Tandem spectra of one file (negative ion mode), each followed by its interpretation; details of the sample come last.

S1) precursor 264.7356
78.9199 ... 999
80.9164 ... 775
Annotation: Reads as inorganic or metal-containing ion. The spectrum may be mixed. Eluted at 58 s. Energy setting: 30.

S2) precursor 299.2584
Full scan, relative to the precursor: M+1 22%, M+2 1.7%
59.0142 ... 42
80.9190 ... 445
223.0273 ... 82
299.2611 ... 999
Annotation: Ion formula probably C18H35O3-. Eluted at 59 s. Energy setting: 30.

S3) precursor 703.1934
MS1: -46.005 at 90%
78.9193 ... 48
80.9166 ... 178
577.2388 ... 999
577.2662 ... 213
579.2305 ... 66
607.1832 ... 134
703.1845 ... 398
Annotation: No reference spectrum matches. Ranked ion formulas (unconfirmed): C33H38BrF2N4O6- 0.84. Assuming C33H38BrF2N4O6-: peaks explained: 579.2305 C32H33F2N2O6-, 577.2662 C32H35F2N4O4-, 78.9193 Br-. Eluted at 62 s. Energy setting: 30.

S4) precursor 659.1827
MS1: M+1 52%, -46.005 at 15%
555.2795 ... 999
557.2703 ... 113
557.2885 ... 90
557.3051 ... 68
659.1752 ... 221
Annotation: Ion formula probably C28H35O18-. Eluted at 62 s. Energy setting: 30.

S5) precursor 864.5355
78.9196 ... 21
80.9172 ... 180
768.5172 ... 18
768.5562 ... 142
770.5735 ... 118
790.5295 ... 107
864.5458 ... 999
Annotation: Ion formula probably C45H78F3NO9P-. Another ion of the same compound would help confirm this. Eluted at 63 s. Energy setting: 30.

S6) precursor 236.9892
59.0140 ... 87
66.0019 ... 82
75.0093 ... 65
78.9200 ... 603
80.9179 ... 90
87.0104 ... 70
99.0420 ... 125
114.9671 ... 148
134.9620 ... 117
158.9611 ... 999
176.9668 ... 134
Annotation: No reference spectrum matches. No confident formula. Low-mass fragments fit 75.0093 C2H3O3-. The spectrum may be mixed. Eluted at 69 s. Energy setting: 30.

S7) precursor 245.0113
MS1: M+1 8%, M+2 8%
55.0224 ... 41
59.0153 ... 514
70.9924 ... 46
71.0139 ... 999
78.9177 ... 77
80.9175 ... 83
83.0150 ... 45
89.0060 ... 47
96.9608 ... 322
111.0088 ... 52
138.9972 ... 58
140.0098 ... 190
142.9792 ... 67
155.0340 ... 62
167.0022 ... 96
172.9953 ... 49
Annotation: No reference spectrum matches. No confident formula. Low-mass fragments fit 111.0088 C5H3O3-, 71.0139 C3H3O2-. Eluted at 69 s. Energy setting: 30.

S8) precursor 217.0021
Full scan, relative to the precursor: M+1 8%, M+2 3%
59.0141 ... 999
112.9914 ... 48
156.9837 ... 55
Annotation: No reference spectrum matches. Ranked ion formulas (unconfirmed): C5H5N4O4S- 0.18. Low-mass fragments fit 59.0141 C2H3O2-. Eluted at 72 s. Energy setting: 30.

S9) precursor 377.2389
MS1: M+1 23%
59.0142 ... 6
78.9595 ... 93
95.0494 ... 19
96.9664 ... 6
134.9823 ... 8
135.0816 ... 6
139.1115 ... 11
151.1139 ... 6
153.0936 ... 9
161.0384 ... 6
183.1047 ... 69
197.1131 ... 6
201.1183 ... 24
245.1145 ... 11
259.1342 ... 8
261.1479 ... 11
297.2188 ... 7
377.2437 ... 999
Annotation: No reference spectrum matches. No confident formula. Low-mass fragments fit 151.1139 C10H15O-, 59.0142 C2H3O2-. Eluted at 72 s. Energy setting: 30.

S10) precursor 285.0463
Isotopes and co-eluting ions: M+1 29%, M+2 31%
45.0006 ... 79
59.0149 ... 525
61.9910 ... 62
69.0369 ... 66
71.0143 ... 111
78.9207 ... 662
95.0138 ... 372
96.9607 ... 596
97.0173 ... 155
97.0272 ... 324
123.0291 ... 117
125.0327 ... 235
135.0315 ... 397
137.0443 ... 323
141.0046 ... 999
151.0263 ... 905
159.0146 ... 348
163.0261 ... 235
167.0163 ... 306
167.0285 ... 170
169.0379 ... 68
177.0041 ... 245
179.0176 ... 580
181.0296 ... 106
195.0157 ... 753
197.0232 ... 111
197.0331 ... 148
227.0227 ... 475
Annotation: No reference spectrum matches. No confident formula. Low-mass fragments fit 71.0143 C3H3O2-, 59.0149 C2H3O2-. Eluted at 73 s. Energy setting: 30.

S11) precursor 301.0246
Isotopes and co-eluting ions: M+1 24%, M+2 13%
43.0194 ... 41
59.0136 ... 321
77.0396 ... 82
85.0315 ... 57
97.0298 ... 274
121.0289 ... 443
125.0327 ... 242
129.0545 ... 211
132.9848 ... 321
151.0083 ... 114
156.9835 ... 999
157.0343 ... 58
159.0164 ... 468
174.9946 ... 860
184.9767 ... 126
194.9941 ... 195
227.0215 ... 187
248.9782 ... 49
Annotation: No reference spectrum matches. Ranked ion formulas (unconfirmed): C9H9N4O6S- 0.55. Top candidate: [M-H]- of C9H10N4O6S. Assuming C9H9N4O6S-: peaks explained: 184.9767 C4HN4O3S-, 151.0083 C5H3N4S-, 121.0289 C7H5O2-, 97.0298 C5H5O2-, 77.0396 C6H5-, 59.0136 C2H3O2-, 43.0194 C2H3O-. Eluted at 73 s. Energy setting: 30.

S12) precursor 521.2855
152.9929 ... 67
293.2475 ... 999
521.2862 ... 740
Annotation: Probably LPG 19:2, C25H47O9P, as [M-H]-. Eluted at 73 s. Energy setting: 30.
Peak formulas, by exact mass: 521.2862 precursor; 293.2475 C19H33O2-

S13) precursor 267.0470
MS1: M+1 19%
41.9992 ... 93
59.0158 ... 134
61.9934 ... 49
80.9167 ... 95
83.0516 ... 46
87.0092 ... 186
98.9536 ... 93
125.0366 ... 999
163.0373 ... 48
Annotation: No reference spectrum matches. Ranked ion formulas (unconfirmed): C8H15N2O4S2- 0.15. Eluted at 74 s. Energy setting: 30.

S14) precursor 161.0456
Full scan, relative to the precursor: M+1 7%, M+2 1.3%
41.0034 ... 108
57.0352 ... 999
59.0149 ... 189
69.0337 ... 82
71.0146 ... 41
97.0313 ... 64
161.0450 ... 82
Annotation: C6H9O5-; most likely C6H10O5 as [M-H]-. No structure assigned. Eluted at 75 s. Energy setting: 30.
Peak formulas, by exact mass: 161.0450 precursor; 71.0146 C3H3O2- (loss of C3H6O3); 69.0337 C4H5O- (loss of C2H4O4); 59.0149 C2H3O2-; 57.0352 C3H5O-; 41.0034 C2HO-
Candidates for C6H10O5 [M-H]-, with the chance of each: 5,6-dihydroxy-2-oxohexanoic acid, O=C(O)C(=O)CCC(O)CO, p=7%; 1,6-anhydro-b-glucose, OC1C2COC(O2)C(O)C1O, p=4%; 3-hydroxy-5-(hydroxymethyl)oxolane-3-carboxylic acid, O=C(O)C1(O)COC(CO)C1, p=3%; none of these, p=86%

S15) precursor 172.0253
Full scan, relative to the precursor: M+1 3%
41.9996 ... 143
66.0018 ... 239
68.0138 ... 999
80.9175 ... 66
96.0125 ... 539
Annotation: C6H6NO5-; most likely C6H7NO5 as [M-H]-. No structure assigned. Eluted at 76 s. Energy setting: 30.
Peak formulas, by exact mass: 68.0138 C3H2NO-; 41.9996 CNO-
Candidates for C6H7NO5 [M-H]-, with the chance of each: methyl 2-[(4S)-2,5-dioxo-1,3-oxazolidin-4-yl]acetate, COC(=O)CC1NC(=O)OC1=O, p=12%; none of these, p=88%

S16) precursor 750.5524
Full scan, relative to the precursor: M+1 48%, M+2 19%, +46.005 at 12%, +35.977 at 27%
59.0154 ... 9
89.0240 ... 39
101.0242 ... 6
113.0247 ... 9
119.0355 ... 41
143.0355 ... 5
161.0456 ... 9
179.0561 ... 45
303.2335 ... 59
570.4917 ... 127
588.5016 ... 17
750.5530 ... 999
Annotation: Ion formula probably C43H76NO9-. Another ion of the same compound would help confirm this. Eluted at 83 s. Energy setting: 30.
Peak formulas, by exact mass: 750.5530 precursor; 588.5016 C37H66NO4-; 570.4917 C37H64NO3-; 303.2335 C20H31O2-; 179.0561 C6H11O6-; 161.0456 C6H9O5-; 143.0355 C6H7O4-; 119.0355 C4H7O4-; 113.0247 C5H5O3-; 101.0242 C4H5O3-; 89.0240 C3H5O3-

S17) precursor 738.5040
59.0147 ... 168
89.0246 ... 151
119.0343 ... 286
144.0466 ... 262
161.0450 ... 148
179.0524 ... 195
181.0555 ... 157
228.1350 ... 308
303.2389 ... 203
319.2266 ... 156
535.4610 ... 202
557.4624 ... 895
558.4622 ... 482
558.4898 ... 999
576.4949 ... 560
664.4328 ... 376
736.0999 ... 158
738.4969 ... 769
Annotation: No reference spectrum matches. No confident formula. Low-mass fragments fit 89.0246 C3H5O3-, 59.0147 C2H3O2-. Commonly read as 89.0246 (lactate), though other structures fit. Eluted at 83 s. Energy setting: 30.

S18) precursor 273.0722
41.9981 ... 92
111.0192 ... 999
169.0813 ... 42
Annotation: C10H13N2O7-; most likely C10H14N2O7 as [M-H]-. No structure assigned. The spectrum may be mixed. Eluted at 84 s. Energy setting: 30.
Peak formulas, by exact mass: 111.0192 C4H3N2O2-; 41.9981 CNO-

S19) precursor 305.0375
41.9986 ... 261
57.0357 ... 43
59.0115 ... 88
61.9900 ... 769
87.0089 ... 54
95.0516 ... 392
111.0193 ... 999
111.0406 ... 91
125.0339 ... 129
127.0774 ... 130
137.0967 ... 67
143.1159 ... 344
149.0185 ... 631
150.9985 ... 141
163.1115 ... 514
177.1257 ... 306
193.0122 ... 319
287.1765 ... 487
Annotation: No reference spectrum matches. No confident formula. Low-mass fragments fit 111.0193 C4H3N2O2-, 87.0089 C3H3O3-. The spectrum may be mixed. Eluted at 84 s. Energy setting: 30.

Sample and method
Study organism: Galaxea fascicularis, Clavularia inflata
Instrument: ABI Sciex 6600 TripleTOF
Time: 72 h
Material: whole coral holobiont
Method: HILIC, negative mode
Treatment: heat stress (33 °C)
Sample: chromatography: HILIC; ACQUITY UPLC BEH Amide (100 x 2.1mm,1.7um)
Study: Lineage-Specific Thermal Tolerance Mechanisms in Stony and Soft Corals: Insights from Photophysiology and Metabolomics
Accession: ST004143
